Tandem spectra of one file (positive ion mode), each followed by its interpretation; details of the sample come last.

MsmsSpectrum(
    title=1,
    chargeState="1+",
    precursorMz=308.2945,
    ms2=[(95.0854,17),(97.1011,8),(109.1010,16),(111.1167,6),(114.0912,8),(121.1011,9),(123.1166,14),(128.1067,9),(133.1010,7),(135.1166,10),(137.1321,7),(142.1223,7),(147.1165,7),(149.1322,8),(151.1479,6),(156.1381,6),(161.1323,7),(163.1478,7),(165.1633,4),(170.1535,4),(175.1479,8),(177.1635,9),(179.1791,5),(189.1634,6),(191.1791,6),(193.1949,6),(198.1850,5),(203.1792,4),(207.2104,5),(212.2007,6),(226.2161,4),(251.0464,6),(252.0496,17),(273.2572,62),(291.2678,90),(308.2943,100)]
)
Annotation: Mass differences fit NH3 to 291.2678, H2O + NH3 to 273.2572. Tentatively the lipid FA 20:2 amide (C20H37NO, [M+H]+). Estimated probability 0.65. Retention time: 23.0 min.

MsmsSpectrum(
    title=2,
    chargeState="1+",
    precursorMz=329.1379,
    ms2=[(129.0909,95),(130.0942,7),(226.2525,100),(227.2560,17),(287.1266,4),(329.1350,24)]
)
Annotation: Ion formula probably C19H21O5+. A better scan would help confirm this. Retention time: 22.6 min.

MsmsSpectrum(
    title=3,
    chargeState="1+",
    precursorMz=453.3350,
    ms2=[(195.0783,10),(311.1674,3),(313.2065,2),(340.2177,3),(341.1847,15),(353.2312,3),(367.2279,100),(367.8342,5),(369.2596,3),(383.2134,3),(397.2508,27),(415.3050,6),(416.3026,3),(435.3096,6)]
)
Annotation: Ion formula probably C30H45O3+. Estimated probability 0.72. Retention time: 23.0 min.

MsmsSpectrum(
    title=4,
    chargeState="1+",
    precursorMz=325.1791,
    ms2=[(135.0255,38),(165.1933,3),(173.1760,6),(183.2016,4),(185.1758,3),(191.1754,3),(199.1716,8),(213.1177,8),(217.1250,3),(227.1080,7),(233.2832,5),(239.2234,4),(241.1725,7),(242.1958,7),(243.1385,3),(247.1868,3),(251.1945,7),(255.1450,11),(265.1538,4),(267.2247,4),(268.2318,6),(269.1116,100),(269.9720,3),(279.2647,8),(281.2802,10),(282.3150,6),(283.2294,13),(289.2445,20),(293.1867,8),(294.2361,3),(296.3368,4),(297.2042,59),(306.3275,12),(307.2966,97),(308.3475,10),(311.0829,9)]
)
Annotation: Ion formula probably C21H25O3+. A better scan would help confirm this. Some main peaks are unassigned, so the spectrum may be mixed. Retention time: 22.5 min.

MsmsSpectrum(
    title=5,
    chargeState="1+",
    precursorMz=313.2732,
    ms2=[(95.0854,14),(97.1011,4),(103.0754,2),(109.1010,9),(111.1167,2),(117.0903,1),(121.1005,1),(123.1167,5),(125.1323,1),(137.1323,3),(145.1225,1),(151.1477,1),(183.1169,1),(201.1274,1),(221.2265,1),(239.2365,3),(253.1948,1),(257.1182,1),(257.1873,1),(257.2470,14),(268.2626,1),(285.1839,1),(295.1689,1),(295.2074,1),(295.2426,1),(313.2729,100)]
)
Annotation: Likely the lipid MG 16:0 (C19H38O4, [M+H-H2O]+). Estimated probability 0.73. Retention time: 22.8 min.

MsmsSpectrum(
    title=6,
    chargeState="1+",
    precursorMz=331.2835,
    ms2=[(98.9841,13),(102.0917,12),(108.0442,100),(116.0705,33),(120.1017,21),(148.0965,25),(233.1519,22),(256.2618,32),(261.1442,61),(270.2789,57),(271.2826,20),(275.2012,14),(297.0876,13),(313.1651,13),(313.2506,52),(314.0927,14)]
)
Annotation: Ion formula probably C19H39O4+. A better scan would help confirm this. Retention time: 22.2 min.

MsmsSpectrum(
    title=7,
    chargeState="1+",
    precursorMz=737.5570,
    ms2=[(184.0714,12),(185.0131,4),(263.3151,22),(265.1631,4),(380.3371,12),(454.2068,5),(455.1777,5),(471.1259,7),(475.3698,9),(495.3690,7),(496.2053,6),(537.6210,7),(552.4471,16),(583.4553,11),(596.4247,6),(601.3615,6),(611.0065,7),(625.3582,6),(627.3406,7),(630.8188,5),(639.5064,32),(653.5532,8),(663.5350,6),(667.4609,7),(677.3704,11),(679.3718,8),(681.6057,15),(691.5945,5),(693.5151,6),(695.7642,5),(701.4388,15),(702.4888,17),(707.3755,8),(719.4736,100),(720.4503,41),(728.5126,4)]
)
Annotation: Ion formula probably C42H78N2O6P+. A better scan would help confirm this. Some main peaks are unassigned, so the spectrum may be mixed. Retention time: 23.1 min.

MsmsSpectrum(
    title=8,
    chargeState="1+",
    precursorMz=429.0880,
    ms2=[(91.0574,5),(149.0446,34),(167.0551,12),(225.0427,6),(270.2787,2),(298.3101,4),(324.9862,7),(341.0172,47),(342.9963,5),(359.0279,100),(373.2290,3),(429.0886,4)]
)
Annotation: Likely siloxane background ion. Estimated probability 0.95. Retention time: 23.2 min.

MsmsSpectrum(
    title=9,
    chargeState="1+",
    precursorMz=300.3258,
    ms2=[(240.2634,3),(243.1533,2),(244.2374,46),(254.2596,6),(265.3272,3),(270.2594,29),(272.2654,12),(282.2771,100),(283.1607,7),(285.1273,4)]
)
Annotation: The ion is C19H42NO+. A better scan would help confirm this. Some main peaks are unassigned, so the spectrum may be mixed. Retention time: 22.3 min.

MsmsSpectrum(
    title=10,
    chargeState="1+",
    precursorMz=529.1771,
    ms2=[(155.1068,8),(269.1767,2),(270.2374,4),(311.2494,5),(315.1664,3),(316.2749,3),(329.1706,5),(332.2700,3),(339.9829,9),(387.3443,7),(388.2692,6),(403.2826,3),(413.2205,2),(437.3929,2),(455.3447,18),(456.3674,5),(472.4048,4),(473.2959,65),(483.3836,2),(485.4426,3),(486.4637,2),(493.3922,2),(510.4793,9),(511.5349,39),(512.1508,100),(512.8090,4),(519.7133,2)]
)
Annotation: Mass differences fit NH3 to 512.1508. By mass alone: 155.1068 C9H15O2+. Retention time: 22.2 min.

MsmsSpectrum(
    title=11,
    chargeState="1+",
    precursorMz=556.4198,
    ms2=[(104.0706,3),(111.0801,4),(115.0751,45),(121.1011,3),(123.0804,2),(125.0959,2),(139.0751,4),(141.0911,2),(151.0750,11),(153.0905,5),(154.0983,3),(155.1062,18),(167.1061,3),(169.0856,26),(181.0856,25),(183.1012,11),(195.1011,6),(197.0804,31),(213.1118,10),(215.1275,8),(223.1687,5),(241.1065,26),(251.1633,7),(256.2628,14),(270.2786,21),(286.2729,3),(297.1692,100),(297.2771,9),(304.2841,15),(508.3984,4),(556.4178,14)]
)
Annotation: Ion formula probably C31H58NO7+. Estimated probability 0.64. Retention time: 22.7 min.

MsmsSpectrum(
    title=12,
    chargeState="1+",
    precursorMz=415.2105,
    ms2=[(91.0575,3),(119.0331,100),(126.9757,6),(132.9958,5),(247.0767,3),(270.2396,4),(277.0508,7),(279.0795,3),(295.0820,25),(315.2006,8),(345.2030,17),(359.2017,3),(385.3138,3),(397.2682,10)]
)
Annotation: Ion formula probably C24H31O6+. A better scan would help confirm this. Estimated probability 0.69. Retention time: 22.7 min.
Ranked candidates for C24H30O6 [M+H]+: Dimethyldibenzylidene sorbitol, Cc1ccc(C2OC3COC(c4ccc(C)c(C)c4)OC3C(C(O)CO)O2)cc1C 10%; CCc1ccc(C2OC3COC(c4ccc(CC)cc4)OC3C(C(O)CO)O2)cc1 5%; none of these 85%

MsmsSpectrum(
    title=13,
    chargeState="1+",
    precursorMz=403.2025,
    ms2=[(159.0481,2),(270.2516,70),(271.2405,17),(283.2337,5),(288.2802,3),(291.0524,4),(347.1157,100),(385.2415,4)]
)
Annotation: Ion formula probably C23H32O4P+. A better scan would help confirm this. Some main peaks are unassigned, so the spectrum may be mixed. Retention time: 22.7 min.

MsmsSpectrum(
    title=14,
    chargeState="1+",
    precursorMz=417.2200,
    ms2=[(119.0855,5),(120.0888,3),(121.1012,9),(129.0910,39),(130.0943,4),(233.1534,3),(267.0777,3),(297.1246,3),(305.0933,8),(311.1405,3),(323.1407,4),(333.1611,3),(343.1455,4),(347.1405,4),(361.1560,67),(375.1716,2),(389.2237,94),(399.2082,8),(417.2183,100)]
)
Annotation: By mass alone: 129.0910 C7H13O2+, 121.1012 C9H13+, 119.0855 C9H11+. Formula candidates: C23H33N2O3S+ (88% of fragment height). Retention time: 22.2 min.

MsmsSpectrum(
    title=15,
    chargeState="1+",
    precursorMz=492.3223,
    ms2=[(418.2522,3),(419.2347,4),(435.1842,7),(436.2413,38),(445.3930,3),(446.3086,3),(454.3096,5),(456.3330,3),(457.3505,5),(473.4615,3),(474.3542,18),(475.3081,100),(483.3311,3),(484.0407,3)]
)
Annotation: Ion formula probably C28H47NO4P+. This ion alone may not settle the call. Some main peaks are unassigned, so the spectrum may be mixed. Retention time: 22.5 min.

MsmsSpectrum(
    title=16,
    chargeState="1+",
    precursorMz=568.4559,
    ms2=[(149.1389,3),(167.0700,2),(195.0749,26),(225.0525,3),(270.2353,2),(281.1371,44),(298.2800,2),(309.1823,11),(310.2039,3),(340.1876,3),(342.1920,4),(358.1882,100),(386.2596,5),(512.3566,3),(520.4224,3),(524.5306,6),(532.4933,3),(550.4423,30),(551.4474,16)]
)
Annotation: Ion formula probably C33H62NO6+. Retention time: 22.3 min.

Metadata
Organism or sample type: Homo sapiens
MS platform: LTQ Orbitrap Velos
Preparation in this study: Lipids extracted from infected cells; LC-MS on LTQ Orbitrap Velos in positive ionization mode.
Strain: 2B4
Time: 12 h post-infection
Treatment: icSARS-CoV delta ORF6 mutant infection
Method: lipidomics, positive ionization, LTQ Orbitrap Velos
Dose: MOI 5
Material: cells
Title: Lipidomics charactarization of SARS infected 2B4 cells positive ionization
